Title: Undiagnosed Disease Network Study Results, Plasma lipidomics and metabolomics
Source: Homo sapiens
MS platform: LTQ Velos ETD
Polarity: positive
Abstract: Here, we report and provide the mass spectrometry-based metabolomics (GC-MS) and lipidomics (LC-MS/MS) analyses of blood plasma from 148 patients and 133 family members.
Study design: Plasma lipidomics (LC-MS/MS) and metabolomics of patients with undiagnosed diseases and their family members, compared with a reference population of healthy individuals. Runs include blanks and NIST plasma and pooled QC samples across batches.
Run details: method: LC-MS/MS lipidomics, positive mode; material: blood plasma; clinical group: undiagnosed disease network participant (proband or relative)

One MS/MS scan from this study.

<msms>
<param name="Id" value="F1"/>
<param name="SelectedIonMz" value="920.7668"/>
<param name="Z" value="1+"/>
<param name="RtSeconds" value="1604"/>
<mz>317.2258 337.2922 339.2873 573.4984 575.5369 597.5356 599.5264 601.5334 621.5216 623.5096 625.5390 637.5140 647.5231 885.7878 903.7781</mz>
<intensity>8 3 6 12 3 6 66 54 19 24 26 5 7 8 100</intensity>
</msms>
Ion formula probably C59H102NO6+.
Fragment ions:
- 317.2258: C24H29+
- 339.2873: C21H39O3+
- 597.5356: C44H69+
- 599.5264: C39H69NO3+•
- 601.5334: C43H69O+
- 621.5216: C42H69O3+
- 623.5096: C37H69NO6+•
- 625.5390: C38H73O6+
- 647.5231: C40H71O6+
